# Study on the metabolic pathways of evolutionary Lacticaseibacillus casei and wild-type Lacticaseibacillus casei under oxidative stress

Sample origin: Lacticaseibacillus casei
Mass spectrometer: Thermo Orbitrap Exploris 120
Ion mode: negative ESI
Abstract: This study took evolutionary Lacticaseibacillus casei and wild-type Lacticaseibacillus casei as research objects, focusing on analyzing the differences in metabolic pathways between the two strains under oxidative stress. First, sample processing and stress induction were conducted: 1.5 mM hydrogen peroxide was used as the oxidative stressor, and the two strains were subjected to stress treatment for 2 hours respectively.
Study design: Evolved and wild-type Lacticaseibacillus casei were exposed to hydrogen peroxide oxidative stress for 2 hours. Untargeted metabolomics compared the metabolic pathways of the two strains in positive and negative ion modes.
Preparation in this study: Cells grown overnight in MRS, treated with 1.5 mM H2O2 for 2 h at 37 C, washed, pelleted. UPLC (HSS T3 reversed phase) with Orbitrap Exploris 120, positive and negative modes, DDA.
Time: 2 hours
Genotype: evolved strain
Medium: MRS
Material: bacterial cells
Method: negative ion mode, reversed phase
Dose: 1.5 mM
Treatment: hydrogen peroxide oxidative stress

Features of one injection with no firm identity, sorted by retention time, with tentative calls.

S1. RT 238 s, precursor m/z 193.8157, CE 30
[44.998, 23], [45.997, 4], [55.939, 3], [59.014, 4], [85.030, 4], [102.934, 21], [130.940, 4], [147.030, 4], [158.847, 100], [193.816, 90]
Reads as inorganic or metal-containing ion. The spectrum may be mixed.

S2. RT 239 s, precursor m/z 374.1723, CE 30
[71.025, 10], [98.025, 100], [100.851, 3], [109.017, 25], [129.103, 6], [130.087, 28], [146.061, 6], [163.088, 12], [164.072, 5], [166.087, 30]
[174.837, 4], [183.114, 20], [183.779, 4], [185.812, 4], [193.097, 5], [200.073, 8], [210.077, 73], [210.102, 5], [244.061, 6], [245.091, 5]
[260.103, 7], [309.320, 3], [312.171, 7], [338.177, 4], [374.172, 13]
Likely formula C19H25N3O5 ([M-H]-, ion C19H24N3O5-).
Possible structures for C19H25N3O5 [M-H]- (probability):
CCC(C)C(NC(=O)CC1NC(=O)C(Cc2ccccc2)NC1=O)C(=O)O: 30%
CC(C)CC(NC(=O)CC1NC(=O)C(Cc2ccccc2)NC1=O)C(=O)O: 29%
something else: 41%
Fragment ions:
m/z 71.025 C2H3N2O-
m/z 98.025 C4H4NO2-
m/z 109.017 C5H3NO2-•
m/z 129.103 C6H13N2O-
m/z 130.087 C6H12NO2-
m/z 146.061 C9H8NO-
m/z 163.088 C9H11N2O-
m/z 164.072 C9H10NO2-
m/z 166.087 C9H12NO2-
m/z 183.114 C9H15N2O2-
m/z 193.097 C10H13N2O2-
m/z 210.077 C10H12NO4-
m/z 244.061 C13H10NO4-
m/z 374.172 precursor

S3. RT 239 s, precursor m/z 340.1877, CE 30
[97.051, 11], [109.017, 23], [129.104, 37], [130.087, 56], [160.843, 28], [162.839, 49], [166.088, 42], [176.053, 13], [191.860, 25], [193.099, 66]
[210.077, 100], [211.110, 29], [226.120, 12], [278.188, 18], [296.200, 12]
Small ions: 130.087 C6H12NO2-, 129.104 C6H13N2O-.

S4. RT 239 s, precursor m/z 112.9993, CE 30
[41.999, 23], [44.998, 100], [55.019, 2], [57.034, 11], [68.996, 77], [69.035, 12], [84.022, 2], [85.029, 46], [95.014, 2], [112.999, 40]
Likely formula C3H2N2O3 ([M-H]-, ion C3HN2O3-). The spectrum may be mixed.

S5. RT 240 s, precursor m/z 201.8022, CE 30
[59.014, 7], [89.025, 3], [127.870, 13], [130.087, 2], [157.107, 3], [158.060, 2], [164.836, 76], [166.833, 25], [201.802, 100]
Reads as inorganic or metal-containing ion. This scan alone may not settle the call.

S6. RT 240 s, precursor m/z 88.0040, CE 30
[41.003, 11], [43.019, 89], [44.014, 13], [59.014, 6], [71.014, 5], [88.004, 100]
Neutral losses: CO2 to 44.014. Small ions: 41.003 C2HO-.

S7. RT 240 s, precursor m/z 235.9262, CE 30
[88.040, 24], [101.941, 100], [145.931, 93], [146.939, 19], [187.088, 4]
Reads as inorganic or metal-containing ion.

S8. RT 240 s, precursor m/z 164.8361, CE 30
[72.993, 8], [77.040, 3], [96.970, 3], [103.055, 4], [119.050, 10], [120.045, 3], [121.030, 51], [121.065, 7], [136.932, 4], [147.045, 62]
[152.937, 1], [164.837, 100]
No confident match or formula. The spectrum may be mixed.

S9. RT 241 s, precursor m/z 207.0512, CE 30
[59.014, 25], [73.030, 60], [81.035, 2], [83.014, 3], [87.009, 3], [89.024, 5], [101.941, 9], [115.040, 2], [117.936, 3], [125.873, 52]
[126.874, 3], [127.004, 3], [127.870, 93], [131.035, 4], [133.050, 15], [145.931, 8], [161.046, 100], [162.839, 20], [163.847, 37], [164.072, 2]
Ion formula C7H11O7-; adduct and structure open. Some main peaks are unassigned, so the spectrum may be mixed.

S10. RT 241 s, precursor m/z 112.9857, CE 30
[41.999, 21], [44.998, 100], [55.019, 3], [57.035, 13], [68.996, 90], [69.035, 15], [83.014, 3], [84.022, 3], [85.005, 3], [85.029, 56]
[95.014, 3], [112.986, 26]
Ion formula C2F3O2-; adduct and structure open.

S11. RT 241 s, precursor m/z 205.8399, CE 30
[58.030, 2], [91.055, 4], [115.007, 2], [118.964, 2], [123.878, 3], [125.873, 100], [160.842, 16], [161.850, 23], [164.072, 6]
Reads as inorganic or metal-containing ion.

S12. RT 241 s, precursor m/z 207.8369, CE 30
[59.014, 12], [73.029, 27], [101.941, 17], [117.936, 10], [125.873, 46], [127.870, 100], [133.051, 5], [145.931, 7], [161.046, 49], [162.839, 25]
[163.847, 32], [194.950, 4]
Reads as inorganic or metal-containing ion. The spectrum may be mixed.

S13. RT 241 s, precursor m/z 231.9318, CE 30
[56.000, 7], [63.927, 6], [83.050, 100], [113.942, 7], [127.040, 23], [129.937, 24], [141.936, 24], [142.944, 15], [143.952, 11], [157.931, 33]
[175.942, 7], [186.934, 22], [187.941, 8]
Reads as inorganic or metal-containing ion.

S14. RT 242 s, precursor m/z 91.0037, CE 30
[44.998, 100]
Ion formula C2H3O4-; adduct and structure open. This scan alone may not settle the call.
Fragment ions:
m/z 44.998 CHO2-

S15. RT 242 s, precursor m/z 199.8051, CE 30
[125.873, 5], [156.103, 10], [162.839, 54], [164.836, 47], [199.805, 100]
Reads as inorganic or metal-containing ion. This scan alone may not settle the call.

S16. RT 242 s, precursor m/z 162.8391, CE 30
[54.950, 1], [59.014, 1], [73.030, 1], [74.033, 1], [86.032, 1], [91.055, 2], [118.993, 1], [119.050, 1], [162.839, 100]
No annotation.

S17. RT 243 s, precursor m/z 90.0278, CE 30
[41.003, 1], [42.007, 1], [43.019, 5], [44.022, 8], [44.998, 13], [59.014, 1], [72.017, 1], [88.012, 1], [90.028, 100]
Ion formula C3H5O3-; adduct and structure open. The selected precursor is its M+1 isotope peak.

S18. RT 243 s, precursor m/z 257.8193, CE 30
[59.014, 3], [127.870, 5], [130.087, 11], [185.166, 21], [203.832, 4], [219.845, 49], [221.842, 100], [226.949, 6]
Reads as inorganic or metal-containing ion. This scan alone may not settle the call.

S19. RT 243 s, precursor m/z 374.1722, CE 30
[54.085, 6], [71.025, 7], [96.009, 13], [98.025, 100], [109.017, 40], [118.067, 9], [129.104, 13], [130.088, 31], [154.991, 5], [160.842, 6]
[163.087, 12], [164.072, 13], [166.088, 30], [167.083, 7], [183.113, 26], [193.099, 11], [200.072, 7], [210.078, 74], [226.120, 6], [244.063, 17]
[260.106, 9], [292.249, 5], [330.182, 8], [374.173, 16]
Likely formula C19H25N3O5 ([M-H]-, ion C19H24N3O5-). Likely class: Carboxylic acids and derivatives.
Possible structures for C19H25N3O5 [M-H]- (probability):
CCC(C)C(NC(=O)CC1NC(=O)C(Cc2ccccc2)NC1=O)C(=O)O: 30%
CC(C)CC(NC(=O)CC1NC(=O)C(Cc2ccccc2)NC1=O)C(=O)O: 29%
something else: 41%
Fragment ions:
m/z 71.025 C2H3N2O-
m/z 96.009 C4H2NO2-
m/z 98.025 C4H4NO2-
m/z 109.017 C5H3NO2-•
m/z 118.067 C8H8N-
m/z 129.104 C6H13N2O-
m/z 130.088 C6H12NO2-
m/z 163.087 C9H11N2O-
m/z 164.072 C9H10NO2-
m/z 166.088 C9H12NO2-
m/z 167.083 C8H11N2O2-
m/z 183.113 C9H15N2O2-
m/z 193.099 C10H13N2O2-
m/z 200.072 C12H10NO2-
m/z 210.078 C10H12NO4-
m/z 226.120 C10H16N3O3-
m/z 330.182 C18H24N3O3-
m/z 374.173 precursor
